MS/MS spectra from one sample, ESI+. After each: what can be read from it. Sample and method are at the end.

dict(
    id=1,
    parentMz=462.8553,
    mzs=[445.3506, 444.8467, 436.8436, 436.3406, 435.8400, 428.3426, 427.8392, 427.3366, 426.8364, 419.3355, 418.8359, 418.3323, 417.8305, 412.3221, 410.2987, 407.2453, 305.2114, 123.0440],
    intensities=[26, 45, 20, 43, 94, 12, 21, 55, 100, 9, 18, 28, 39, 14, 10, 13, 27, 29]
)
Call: Mass differences fit H2O to 444.8467, 2 H2O to 426.8364. Formula: undetermined. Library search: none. Retention time: 5.1 min.

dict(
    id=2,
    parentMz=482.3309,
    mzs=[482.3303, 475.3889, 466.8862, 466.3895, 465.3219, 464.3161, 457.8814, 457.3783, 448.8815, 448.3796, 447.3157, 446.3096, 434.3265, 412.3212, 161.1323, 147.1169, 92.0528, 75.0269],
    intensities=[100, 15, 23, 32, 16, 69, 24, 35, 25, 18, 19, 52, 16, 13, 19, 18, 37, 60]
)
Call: Best ion formula, uncertain: C27H48NO4S+. This scan alone may not settle the call. Retention time: 5.2 min.

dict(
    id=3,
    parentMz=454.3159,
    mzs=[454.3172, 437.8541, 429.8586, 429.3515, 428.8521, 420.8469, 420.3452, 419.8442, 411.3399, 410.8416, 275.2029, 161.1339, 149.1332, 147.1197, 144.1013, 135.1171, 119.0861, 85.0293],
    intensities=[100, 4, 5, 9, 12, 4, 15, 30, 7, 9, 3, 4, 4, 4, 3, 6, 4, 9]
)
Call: Fragments with one fitting formula: 149.1332 C11H17+, 135.1171 C10H15+, 119.0861 C9H11+. Formula: undetermined. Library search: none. Retention time: 5.3 min.

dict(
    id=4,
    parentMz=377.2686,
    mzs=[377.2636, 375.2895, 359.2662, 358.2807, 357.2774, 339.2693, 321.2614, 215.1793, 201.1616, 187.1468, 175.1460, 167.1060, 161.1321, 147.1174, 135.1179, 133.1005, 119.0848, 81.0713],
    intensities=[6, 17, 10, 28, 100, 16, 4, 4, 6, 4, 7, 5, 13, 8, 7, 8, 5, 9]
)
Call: Best ion formula, uncertain: C23H37O4+. Much of the strong signal is not assigned to this ion. Retention time: 5.5 min.

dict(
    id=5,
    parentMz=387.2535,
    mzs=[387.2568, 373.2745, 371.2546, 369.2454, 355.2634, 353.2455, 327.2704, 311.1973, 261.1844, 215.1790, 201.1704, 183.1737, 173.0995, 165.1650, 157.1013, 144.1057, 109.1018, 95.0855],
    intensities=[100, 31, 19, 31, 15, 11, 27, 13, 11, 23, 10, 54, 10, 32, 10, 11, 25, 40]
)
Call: Best ion formula, uncertain: C24H35O4+. Retention time: 5.5 min.

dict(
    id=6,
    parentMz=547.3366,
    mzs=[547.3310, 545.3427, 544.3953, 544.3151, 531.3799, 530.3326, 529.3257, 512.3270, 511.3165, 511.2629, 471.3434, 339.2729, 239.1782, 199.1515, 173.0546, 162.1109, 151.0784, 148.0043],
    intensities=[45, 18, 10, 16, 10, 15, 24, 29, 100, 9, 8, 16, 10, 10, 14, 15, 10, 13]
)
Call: Best ion formula, uncertain: C30H47N2O7+. (p = 0.55). Retention time: 5.7 min.
Peak formulas, by exact mass: 511.3165 C30H43N2O5+ (loss of 2 H2O) | 512.3270 C30H44N2O5+• | 529.3257 C30H45N2O6+ (loss of H2O)

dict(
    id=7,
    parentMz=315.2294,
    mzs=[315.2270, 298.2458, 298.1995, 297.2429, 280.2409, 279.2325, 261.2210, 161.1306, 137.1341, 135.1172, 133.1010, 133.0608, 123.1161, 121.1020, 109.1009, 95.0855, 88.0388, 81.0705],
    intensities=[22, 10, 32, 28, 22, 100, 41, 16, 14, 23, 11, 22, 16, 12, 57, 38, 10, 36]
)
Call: Fragments with one fitting formula: 135.1172 C10H15+, 133.1010 C10H13+, 121.1020 C9H13+, 109.1009 C8H13+, 95.0855 C7H11+, 88.0388 C3H6NO2+, 81.0705 C6H9+. Formula: undetermined. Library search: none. Retention time: 5.8 min.

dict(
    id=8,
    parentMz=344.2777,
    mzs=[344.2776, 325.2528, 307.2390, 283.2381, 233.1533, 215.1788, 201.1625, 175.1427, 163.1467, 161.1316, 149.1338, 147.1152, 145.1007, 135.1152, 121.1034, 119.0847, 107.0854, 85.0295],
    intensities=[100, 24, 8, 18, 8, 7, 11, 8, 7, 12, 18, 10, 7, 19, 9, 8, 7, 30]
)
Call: Fragments with one fitting formula: 107.0854 C8H11+. Formula: undetermined. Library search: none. Retention time: 5.8 min.

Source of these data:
Sample origin: Mus musculus
Acquired on: maXis
Sample metadata: treatment: Streptococcus with saline; material: cecum
Dataset: CalTech murine model autism study
